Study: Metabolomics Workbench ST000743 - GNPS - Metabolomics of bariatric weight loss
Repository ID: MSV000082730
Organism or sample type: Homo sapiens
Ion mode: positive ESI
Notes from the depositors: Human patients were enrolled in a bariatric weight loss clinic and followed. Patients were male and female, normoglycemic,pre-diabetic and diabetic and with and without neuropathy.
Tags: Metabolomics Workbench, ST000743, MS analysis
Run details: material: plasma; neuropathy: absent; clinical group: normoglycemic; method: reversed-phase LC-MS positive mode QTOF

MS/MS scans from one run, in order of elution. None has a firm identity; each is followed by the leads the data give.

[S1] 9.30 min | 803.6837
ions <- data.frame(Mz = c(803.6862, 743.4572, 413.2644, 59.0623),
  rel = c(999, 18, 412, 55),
  ion = c("C49H91N2O6+ (precursor)", NA, "C21H37N2O6+", NA))
-> Ion formula probably C49H91N2O6+. This ion alone may not settle the call. Estimated probability 0.89.

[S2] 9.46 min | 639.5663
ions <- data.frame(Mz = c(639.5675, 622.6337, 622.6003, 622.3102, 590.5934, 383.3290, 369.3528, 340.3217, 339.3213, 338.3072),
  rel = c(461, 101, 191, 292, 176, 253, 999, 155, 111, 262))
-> Ion formula probably C43H75O3+. This ion alone may not settle the call.

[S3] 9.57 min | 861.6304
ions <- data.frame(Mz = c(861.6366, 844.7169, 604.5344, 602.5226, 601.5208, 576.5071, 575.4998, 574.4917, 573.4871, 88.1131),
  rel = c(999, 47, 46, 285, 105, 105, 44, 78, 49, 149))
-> Ion formula probably C53H90KO6+. This ion alone may not settle the call.

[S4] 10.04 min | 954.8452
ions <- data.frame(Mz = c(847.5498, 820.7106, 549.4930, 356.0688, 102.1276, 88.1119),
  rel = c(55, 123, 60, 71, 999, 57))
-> Ion formula probably C61H112NO6+. Estimated probability 0.59.

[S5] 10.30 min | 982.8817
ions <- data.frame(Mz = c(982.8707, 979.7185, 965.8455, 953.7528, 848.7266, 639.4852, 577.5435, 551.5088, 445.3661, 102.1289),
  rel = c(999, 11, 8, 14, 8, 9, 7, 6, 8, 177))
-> Ion formula probably C63H116NO6+. This scan alone may not settle the call.

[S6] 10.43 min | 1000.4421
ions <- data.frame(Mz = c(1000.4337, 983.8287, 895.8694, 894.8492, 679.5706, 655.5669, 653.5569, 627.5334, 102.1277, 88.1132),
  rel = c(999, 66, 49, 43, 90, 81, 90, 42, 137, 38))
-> Low-mass fragments fit 102.1277 C6H16N+. Formula: undetermined. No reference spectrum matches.

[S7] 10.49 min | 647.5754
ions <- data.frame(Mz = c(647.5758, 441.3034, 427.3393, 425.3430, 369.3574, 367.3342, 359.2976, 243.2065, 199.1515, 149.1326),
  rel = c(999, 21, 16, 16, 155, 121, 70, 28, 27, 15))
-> Likely formula C45H74O2 ([M+H]+, ion C45H75O2+).

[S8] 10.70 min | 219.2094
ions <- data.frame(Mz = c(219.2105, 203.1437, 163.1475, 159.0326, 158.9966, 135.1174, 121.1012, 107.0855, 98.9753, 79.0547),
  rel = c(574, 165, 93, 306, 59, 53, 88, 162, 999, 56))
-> Ion formula probably C16H27+. This spectrum alone may not be enough to confirm it.
